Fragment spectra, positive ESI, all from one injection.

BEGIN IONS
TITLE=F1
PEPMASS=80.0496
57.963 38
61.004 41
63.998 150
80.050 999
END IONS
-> Best ion formula, uncertain: C5H6N+. May be an in-source fragment. It comes off at 132 s. Collision energy 35.

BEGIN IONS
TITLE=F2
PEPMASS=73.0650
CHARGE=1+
53.901 155
54.225 166
55.055 999 C4H7+ loss of H2O
60.220 176
60.817 165
69.080 181
73.065 551 C4H9O+ precursor
END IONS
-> Ion C4H9O+, likely [M+H]+ of C4H8O; structure open. It comes off at 131 s. Collision energy 35.
Ranked candidates for C4H8O [M+H]+: Butanone, CCC(C)=O (0.26); 2-methylpropanal, CC(C)C=O (0.21); Butanal, CCCC=O (0.11); Cyclobutanol, OC1CCC1 (0.04); not listed (0.38)

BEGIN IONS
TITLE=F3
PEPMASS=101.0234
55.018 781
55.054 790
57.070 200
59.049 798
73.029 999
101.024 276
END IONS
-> The ion is C4H5O3+. It comes off at 133 s. Collision energy 35.

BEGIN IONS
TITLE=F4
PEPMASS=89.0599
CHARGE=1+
61.029 999 C2H5O2+ loss of C2H4
80.254 30
86.729 31
END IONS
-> Ion C4H9O2+, likely [M+H]+ of C4H8O2; structure open. This scan alone may not settle the call. It comes off at 133 s. Collision energy 35.
Ranked candidates for C4H8O2 [M+H]+: Ethyl acetate, CCOC(C)=O (0.45); Isopropyl formate, CC(C)OC=O (0.09); 1,3-Dioxane, C1COCOC1 (0.03); not listed (0.43)

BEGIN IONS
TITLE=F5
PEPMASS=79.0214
50.456 76
52.384 88
52.707 71
53.677 77
53.951 69
60.285 68
61.011 170 C2H5S+ loss of H2O
62.465 78
63.998 999
67.002 87
71.274 77
79.022 866 C2H7OS+ precursor
END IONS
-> Likely Dimethyl sulfoxide, C[S+](C)[O-] or a close isomer (C2H6OS, [M+H]+). It comes off at 130 s. Collision energy 35.
Ranked candidates for C2H6OS [M+H]+: Dimethyl sulfoxide, C[S+](C)[O-] (0.48); 2-Mercaptoethanol, OCCS (0.14); not listed (0.38)

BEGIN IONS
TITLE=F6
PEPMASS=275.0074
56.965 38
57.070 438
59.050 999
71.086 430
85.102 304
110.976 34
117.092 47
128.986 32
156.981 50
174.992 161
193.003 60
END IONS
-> Ranked ion formulas (unconfirmed): C6H11O10S+ 0.37. Fragments with one fitting formula: 71.086 C5H11+, 59.050 C3H7O+, 57.070 C4H9+. The spectrum may be mixed. It comes off at 133 s. Collision energy 35.

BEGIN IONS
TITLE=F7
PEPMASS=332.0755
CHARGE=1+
81.034 136 C5H5O+
136.062 999 C5H6N5+
END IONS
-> [M+H]+ of C10H14N5O6P; best candidate, uncertain: Deoxyadenosine monophosphate, Nc1ncnc2c1ncn2C1CC(O)C(COP(=O)(O)O)O1. It comes off at 126 s. Collision energy 35.
Ranked candidates for C10H14N5O6P [M+H]+: Deoxyadenosine monophosphate, Nc1ncnc2c1ncn2C1CC(O)C(COP(=O)(O)O)O1 (0.56); Nc1ncnc2c1ncn2C1CC(OP(=O)(O)O)C(CO)O1 (0.05); not listed (0.39)

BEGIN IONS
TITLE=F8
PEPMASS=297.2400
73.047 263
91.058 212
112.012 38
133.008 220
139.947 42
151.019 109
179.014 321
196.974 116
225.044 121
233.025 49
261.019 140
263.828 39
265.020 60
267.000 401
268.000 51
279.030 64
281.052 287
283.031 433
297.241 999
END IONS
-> The ion is C16H34NaO3+. Another ion of the same compound would help confirm this. Much of the strong signal is not assigned to this ion. The spectrum may be mixed. It comes off at 133 s. Collision energy 35.

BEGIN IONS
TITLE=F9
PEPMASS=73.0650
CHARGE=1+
50.244 169
53.552 161
53.806 161
55.055 999 C4H7+ loss of H2O
59.005 149
70.357 171
73.065 552 C4H9O+ precursor
END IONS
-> The ion is C4H9O+. It comes off at 126 s. Collision energy 35.
Ranked candidates for C4H8O [M+H]+: 2-methylpropanal, CC(C)C=O (0.14); Butanone, CCC(C)=O (0.08); Butanal, CCCC=O (0.03); not listed (0.75)

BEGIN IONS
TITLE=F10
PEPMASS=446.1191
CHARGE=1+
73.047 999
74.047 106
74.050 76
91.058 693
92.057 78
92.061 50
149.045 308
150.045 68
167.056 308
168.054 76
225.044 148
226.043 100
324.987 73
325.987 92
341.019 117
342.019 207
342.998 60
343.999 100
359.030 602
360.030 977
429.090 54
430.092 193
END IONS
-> Likely siloxane background ion. It comes off at 132 s. Collision energy 35.

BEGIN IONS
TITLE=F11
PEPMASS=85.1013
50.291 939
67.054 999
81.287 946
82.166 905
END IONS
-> Best ion formula, uncertain: C6H13+. This scan alone may not settle the call. Much of the strong signal is not assigned to this ion. The spectrum may be mixed. It comes off at 128 s. Collision energy 35.

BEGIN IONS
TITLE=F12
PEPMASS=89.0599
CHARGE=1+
51.738 32
53.905 32
61.029 999 C2H5O2+ loss of C2H4
73.118 33
END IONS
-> The ion is C4H9O2+. This scan alone may not settle the call. It comes off at 128 s. Collision energy 35.
Ranked candidates for C4H8O2 [M+H]+: Ethyl acetate, CCOC(C)=O (0.19); not listed (0.81)

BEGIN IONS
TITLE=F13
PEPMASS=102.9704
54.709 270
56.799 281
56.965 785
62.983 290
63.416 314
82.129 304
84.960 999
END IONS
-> Likely inorganic or metal-containing ion. This scan alone may not settle the call. It comes off at 131 s. Collision energy 35.

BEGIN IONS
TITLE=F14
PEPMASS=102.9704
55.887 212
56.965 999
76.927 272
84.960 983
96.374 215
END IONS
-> Likely inorganic or metal-containing ion. This scan alone may not settle the call. It comes off at 126 s. Collision energy 35.

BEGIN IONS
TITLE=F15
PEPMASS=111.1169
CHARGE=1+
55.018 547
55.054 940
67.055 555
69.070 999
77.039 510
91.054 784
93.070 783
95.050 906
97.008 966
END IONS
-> The ion is C8H15+. Much of the strong signal is not assigned to this ion. It comes off at 135 s. Collision energy 35.

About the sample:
Organism: Vibrio cholerae
Mass spectrometer: Thermo Fusion Orbitrap
This injection: material: bacterial cells; method: rp pos; strain: N16961 background; sample source: Bacterial origin; factor: mutanat
Dataset: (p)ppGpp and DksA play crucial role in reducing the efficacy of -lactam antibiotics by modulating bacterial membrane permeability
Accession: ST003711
